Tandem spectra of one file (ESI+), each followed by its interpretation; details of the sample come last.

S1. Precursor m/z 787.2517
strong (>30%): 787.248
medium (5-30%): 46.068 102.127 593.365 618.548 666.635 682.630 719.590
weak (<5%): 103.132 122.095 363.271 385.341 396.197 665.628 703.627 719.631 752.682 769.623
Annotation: Small ions: 102.127 C6H16N+. RT 11.7 min.

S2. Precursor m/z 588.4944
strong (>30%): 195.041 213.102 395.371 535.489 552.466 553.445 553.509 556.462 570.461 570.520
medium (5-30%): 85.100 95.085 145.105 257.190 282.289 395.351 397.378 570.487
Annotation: Mass differences fit H2O to 570.487. Small ions: 95.085 C7H11+, 85.100 C6H13+. RT 10.3 min.

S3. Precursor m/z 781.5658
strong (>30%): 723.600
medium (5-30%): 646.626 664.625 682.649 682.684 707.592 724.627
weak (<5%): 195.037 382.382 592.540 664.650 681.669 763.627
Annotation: Tentative composition C40H82N2O10P+. This ion alone may not settle the call. RT 11.3 min.

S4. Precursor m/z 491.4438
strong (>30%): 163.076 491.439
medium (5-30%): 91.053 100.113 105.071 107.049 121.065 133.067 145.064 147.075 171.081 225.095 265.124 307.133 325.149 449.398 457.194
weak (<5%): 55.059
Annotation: Mass differences fit C3H6 to 449.398. Small ions: 147.075 C5H11N2O3+, 121.065 C8H9O+, 105.071 C8H9+, 100.113 C6H14N+. RT 10.3 min.

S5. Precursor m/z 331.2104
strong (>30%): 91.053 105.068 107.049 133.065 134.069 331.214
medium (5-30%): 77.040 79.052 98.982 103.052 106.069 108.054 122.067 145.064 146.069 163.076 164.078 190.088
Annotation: Small ions: 77.040 C6H5+. RT 10.3 min.

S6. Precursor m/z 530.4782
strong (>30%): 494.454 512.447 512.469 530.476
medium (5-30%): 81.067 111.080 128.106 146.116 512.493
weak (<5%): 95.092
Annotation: Probably Cer 31:0;O4, C31H63NO5, as [M+H]+. RT 10.6 min.
Peaks: m/z 111.080 C7H11O+ | m/z 494.454 C31H60NO3+ (loss of 2 H2O) | m/z 512.469 C31H62NO4+ (loss of H2O) | m/z 530.476 precursor

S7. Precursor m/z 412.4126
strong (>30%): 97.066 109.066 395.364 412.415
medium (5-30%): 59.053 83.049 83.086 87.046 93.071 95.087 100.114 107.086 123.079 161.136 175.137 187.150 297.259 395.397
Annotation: Small ions: 109.066 C7H9O+, 107.086 C8H11+, 97.066 C6H9O+, 95.087 C7H11+, 93.071 C7H9+, 83.086 C6H11+. RT 10.8 min.

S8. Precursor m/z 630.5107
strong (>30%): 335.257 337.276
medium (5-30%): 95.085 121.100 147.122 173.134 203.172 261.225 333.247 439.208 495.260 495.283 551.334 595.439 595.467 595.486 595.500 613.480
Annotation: The ion is C39H68NO5+. Likely class: Glycerolipids. This scan alone may not settle the call. RT 10.4 min.
Peaks: m/z 95.085 C7H11+ | m/z 335.257 C21H35O3+ | m/z 337.276 C24H35N+• | m/z 613.480 C39H65O5+ (loss of NH3)

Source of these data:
Mass spectrometer: TripleTOF 5600
Run details: method: positive mode, TripleTOF 5600; run type: pooled QC
Study: Nitrogen deposition soil samples
Accession: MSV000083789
